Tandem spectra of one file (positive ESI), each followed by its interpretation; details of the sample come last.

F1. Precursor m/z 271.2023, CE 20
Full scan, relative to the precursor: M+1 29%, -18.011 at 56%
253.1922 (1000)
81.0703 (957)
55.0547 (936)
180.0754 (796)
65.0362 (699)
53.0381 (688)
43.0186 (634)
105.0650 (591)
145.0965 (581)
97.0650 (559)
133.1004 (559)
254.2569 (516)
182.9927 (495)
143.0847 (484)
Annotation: Neutral losses: H2O to 253.1922. Formula candidates: C19H27O+ (score 0.76, explains 48%); C14H27N2O3+ (score 0.16, explains 63%); C17H28NaO+ (score 0.09, explains 63%). Under C19H27O+: fragments: 253.1922 C19H25+, 143.0847 C11H11+, 133.1004 C10H13+, 97.0650 C6H9O+, 81.0703 C6H9+, 55.0547 C4H7+, 53.0381 C4H5+, 43.0186 C2H3O+. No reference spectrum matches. RT = 10.1 min

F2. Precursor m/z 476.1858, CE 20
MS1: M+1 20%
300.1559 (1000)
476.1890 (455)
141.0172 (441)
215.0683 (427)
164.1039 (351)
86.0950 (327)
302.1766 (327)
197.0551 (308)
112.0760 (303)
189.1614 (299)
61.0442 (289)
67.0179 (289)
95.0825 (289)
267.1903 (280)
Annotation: Neutral losses: C6H8O6 to 300.1559. Fragments with one fitting formula: 86.0950 C5H12N+. Commonly read as 86.0950 (leucine or isoleucine immonium), though other structures fit. Formula candidates: C22H31NNaO9+ (score 0.10, explains 87%). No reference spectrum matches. RT = 10.1 min

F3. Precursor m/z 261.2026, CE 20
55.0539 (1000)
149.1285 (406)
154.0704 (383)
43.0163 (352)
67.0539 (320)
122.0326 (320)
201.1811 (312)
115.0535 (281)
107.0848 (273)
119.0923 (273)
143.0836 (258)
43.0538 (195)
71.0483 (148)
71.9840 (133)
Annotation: Neutral losses: C2H4O2 to 201.1811. Fragments with one fitting formula: 55.0539 C4H7+, 43.0538 C3H7+, 43.0163 C2H3O+. Formula: undetermined. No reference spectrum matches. The spectrum may be mixed. RT = 10.1 min

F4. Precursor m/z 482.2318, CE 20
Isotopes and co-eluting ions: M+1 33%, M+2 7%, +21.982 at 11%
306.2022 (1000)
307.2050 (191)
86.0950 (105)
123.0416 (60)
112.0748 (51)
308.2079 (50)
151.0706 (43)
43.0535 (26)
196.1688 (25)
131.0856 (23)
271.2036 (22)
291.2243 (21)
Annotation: Neutral losses: C6H8O6 to 306.2022. Fragments with one fitting formula: 86.0950 C5H12N+. Formula candidates: C19H36N3O11+ (score 0.12, explains 97%). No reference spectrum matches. RT = 10.1 min

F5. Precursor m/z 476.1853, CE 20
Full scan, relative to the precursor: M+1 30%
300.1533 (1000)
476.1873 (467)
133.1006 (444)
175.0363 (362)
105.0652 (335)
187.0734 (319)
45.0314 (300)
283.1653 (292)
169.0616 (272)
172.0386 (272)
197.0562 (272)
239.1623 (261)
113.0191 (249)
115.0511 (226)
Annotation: Neutral losses: C6H8O6 to 300.1533. Fragments with one fitting formula: 45.0314 C2H5O+. Formula: undetermined. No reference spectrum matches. RT = 10.1 min

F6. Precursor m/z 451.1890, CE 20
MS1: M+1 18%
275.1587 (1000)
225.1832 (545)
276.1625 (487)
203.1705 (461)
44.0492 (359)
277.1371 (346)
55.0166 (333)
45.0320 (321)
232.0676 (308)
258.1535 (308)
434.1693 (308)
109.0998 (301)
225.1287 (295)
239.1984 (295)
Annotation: Tentative composition C21H32NaO9+. A better scan would help confirm this. Estimated probability 0.78. RT = 10.1 min.
Assigned peaks: 45.0320: C2H5O+ | 225.1287: C16H17O+ | 275.1587: C15H24NaO3+ | 277.1371: C14H22NaO4+

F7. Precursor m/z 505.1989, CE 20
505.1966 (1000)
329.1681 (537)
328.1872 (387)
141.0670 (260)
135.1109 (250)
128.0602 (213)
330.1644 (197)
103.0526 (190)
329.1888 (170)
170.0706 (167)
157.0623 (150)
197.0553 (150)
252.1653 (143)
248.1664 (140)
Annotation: Neutral losses: C6H8O6 to 329.1681. Formula candidates: C21H33N2O12+ (score 0.09, explains 91%). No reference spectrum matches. RT = 10.1 min

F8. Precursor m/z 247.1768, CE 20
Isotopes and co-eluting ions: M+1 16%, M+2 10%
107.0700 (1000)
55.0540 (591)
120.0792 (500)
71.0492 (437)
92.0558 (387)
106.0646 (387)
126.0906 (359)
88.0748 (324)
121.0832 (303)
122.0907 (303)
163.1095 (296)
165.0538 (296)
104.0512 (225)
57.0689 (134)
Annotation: Fragments with one fitting formula: 88.0748 C4H10NO+, 57.0689 C4H9+, 55.0540 C4H7+. Formula: undetermined. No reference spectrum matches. RT = 10.1 min

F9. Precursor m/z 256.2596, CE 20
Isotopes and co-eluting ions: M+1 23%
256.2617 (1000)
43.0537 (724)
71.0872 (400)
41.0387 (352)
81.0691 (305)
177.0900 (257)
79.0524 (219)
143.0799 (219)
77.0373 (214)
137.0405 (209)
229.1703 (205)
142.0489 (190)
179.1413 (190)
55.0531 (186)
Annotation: Composition C16H34NO+; not identified further. A better scan would help confirm this. RT = 10.1 min

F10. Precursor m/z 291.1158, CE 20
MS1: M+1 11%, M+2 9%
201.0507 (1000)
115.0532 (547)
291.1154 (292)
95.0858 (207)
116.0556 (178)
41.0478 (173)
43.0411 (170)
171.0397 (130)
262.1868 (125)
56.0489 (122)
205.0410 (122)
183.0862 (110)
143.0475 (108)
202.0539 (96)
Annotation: Fragments with one fitting formula: 95.0858 C7H11+, 56.0489 C3H6N+. Formula: undetermined. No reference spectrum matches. RT = 10.1 min

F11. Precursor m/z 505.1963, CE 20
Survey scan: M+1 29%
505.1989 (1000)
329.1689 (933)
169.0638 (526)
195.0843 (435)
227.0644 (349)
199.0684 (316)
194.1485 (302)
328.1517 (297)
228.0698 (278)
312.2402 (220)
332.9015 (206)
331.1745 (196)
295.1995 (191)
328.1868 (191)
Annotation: Neutral losses: C6H8O6 to 329.1689. Formula: undetermined. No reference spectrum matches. RT = 10.1 min

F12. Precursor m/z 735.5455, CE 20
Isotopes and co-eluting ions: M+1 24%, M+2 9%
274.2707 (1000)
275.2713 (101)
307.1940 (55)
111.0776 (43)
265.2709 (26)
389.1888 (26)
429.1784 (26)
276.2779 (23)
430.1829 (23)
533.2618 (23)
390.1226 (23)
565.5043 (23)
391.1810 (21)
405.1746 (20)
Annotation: Tentative composition C42H75N2O8+. This ion alone may not settle the call. Estimated probability 0.67. RT = 10.1 min.
Assigned peaks: 274.2707: C16H36NO2+

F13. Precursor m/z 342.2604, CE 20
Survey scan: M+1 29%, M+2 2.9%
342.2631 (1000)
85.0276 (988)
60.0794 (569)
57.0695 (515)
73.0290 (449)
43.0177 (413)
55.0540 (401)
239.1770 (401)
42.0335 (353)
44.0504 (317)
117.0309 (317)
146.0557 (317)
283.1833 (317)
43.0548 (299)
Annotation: Tentative composition C19H36NO4+. A better scan would help confirm this. Estimated probability 0.86. RT = 10.1 min.
Assigned peaks: 42.0335: C2H4N+ | 43.0177: C2H3O+ | 43.0548: C3H7+ | 44.0504: C2H6N+ | 55.0540: C4H7+ | 57.0695: C4H9+ | 60.0794: C3H10N+ | 73.0290: C3H5O2+ | 85.0276: C4H5O2+ | 239.1770: C18H23+ | 342.2631: precursor

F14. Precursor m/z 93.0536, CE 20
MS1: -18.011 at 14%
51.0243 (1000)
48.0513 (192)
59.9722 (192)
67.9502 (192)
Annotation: Tentative composition C3H9O3+. Some main peaks are unassigned, so the spectrum may be mixed. RT = 10.1 min

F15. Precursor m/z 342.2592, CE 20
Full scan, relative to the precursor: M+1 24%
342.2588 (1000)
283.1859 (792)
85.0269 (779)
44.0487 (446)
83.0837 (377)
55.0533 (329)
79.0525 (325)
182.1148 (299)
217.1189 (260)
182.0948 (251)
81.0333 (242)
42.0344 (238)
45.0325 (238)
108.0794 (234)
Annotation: Composition C19H36NO4+; not identified further. Class: Fatty Acyls. A better scan would help confirm this. Estimated probability 0.97. RT = 10.1 min.
Assigned peaks: 42.0344: C2H4N+ | 44.0487: C2H6N+ | 45.0325: C2H5O+ | 55.0533: C4H7+ | 79.0525: C6H7+ | 81.0333: C5H5O+ | 83.0837: C6H11+ | 85.0269: C4H5O2+ | 108.0794: C7H10N+ | 182.1148: C10H16NO2+ | 283.1859: C16H27O4+ | 342.2588: precursor

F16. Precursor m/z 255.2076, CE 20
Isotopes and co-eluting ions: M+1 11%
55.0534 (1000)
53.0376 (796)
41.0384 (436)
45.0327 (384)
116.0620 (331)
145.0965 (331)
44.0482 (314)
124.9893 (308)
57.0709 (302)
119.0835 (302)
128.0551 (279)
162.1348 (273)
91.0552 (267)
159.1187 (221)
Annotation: Fragments with one fitting formula: 57.0709 C4H9+, 55.0534 C4H7+, 45.0327 C2H5O+, 44.0482 C2H6N+, 41.0384 C3H5+. Formula candidates: C14H27N2O2+ (score 0.13, explains 70%). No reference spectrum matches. RT = 10.1 min

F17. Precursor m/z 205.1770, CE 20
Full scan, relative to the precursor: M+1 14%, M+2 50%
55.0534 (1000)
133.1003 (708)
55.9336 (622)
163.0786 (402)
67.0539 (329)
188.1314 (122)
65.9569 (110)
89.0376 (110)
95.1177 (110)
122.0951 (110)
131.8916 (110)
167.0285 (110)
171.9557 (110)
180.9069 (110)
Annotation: Tentative composition C11H25O3+. A better scan would help confirm this. Some main peaks are unassigned, so the spectrum may be mixed. RT = 10.1 min

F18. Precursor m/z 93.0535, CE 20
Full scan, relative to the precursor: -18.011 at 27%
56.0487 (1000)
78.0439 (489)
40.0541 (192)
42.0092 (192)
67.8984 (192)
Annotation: Tentative composition C3H9O3+. Some main peaks are unassigned, so the spectrum may be mixed. RT = 10.1 min

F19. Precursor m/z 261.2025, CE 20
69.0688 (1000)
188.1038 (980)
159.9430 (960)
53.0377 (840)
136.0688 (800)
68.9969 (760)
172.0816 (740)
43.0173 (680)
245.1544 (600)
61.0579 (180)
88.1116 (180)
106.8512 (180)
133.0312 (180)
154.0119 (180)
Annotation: Fragments with one fitting formula: 88.1116 C5H14N+, 69.0688 C5H9+, 43.0173 C2H3O+. Formula: undetermined. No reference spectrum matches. The spectrum may be mixed. RT = 10.1 min

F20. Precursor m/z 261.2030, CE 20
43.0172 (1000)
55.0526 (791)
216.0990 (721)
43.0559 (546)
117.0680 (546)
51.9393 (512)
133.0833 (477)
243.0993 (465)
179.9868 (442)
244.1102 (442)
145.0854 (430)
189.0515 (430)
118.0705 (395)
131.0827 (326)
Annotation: Fragments with one fitting formula: 55.0526 C4H7+, 43.0559 C3H7+, 43.0172 C2H3O+. Formula: undetermined. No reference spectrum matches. The spectrum may be mixed. RT = 10.1 min

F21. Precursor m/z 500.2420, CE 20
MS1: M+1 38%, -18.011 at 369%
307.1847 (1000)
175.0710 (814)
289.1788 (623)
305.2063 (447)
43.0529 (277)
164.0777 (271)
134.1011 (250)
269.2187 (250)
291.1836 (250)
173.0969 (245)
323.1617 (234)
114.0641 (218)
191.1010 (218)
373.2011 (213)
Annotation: Tentative composition C24H38NO10+. A better scan would help confirm this. Estimated probability 0.70. RT = 10.1 min.
Assigned peaks: 43.0529: C3H7+ | 173.0969: C12H13O+ | 289.1788: C18H25O3+ | 305.2063: C19H29O3+ | 323.1617: C21H23O3+

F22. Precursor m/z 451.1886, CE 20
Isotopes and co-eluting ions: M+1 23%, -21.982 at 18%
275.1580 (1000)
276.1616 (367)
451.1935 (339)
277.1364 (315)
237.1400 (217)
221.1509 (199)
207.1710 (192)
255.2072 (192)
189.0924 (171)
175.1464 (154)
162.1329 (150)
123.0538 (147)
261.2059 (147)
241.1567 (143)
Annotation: Tentative composition C21H32NaO9+. A better scan would help confirm this. Estimated probability 0.78. RT = 10.1 min.
Assigned peaks: 261.2059: C14H29O4+ | 275.1580: C15H24NaO3+ | 277.1364: C14H22NaO4+ | 451.1935: precursor

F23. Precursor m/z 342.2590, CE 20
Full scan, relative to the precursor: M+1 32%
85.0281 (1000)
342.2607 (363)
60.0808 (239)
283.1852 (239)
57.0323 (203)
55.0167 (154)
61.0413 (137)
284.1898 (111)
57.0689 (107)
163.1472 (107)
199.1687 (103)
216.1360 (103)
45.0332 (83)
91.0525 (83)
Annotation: Composition C19H36NO4+; not identified further. Class: Fatty Acyls. A better scan would help confirm this. Estimated probability 0.97. RT = 10.1 min.
Assigned peaks: 45.0332: C2H5O+ | 55.0167: C3H3O+ | 57.0323: C3H5O+ | 57.0689: C4H9+ | 60.0808: C3H10N+ | 85.0281: C4H5O2+ | 91.0525: C7H7+ | 163.1472: C12H19+ | 199.1687: C12H23O2+ | 342.2607: precursor

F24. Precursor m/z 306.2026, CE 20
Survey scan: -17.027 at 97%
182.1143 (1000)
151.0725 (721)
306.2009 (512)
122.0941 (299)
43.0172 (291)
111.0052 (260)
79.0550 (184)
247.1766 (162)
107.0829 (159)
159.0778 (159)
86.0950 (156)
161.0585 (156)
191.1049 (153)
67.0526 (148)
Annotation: Tentative composition C18H28NO3+. A better scan would help confirm this. Estimated probability 0.75. RT = 10.1 min.
Assigned peaks: 43.0172: C2H3O+ | 67.0526: C5H7+ | 79.0550: C6H7+ | 86.0950: C5H12N+ | 111.0052: C5H3O3+ | 122.0941: C8H12N+ | 159.0778: C11H11O+ | 161.0585: C10H9O2+ | 191.1049: C12H15O2+

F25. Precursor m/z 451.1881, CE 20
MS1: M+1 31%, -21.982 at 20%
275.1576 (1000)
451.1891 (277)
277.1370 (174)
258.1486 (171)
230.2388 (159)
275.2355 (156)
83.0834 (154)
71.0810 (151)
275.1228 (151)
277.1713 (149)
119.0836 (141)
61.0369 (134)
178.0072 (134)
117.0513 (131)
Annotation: Tentative composition C21H32NaO9+. A better scan would help confirm this. Estimated probability 0.80. RT = 10.1 min.
Assigned peaks: 83.0834: C6H11+ | 275.1228: C14H20NaO4+ | 275.1576: C15H24NaO3+ | 277.1370: C14H22NaO4+ | 451.1891: precursor

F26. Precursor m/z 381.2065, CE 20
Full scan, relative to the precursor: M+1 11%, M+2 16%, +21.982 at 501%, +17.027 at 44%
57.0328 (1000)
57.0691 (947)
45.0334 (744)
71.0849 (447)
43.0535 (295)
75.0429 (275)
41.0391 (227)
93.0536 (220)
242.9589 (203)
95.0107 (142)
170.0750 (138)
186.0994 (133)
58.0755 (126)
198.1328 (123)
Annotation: Tentatively CCCCCCCCCC(=CC1=C(C)C(=O)C(OC)=C(OC)C1=O)C(=O)O (C21H30O6, [M+H]+). What was isolated is the M+2 isotope of that ion. Estimated probability 0.56. RT = 10.1 min

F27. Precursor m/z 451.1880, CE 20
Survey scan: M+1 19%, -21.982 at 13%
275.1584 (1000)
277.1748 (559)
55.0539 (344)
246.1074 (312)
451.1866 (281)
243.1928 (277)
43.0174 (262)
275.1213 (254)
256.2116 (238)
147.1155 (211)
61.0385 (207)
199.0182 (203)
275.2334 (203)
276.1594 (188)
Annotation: Tentative composition C21H32NaO9+. A better scan would help confirm this. Estimated probability 0.78. RT = 10.1 min.
Assigned peaks: 43.0174: C2H3O+ | 55.0539: C4H7+ | 243.1928: C14H27O3+ | 275.1213: C14H20NaO4+ | 275.1584: C15H24NaO3+ | 277.1748: C15H26NaO3+ | 451.1866: precursor

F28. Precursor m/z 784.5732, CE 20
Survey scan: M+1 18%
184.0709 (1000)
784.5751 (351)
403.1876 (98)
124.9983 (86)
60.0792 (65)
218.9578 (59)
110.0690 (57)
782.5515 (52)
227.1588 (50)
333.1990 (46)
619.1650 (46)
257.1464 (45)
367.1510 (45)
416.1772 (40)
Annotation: Tentative composition C44H83NO8P+. Estimated probability 0.58. RT = 10.2 min.
Assigned peaks: 60.0792: C3H10N+ | 124.9983: C2H6O4P+ | 184.0709: C5H15NO4P+ | 784.5751: precursor

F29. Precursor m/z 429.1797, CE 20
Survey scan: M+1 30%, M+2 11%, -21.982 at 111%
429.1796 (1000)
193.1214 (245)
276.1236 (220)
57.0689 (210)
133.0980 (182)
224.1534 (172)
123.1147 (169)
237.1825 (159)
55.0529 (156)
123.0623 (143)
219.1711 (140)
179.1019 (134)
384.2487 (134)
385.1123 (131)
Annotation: Fragments with one fitting formula: 57.0689 C4H9+, 55.0529 C4H7+. Formula: undetermined. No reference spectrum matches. RT = 10.2 min

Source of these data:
Species: Homo sapiens
Acquired on: Bruker TIMS tof MS
Preparation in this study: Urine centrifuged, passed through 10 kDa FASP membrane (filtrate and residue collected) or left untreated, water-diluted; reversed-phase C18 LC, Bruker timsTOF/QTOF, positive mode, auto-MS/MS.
Material: urine
Extract: FASP filtrate
This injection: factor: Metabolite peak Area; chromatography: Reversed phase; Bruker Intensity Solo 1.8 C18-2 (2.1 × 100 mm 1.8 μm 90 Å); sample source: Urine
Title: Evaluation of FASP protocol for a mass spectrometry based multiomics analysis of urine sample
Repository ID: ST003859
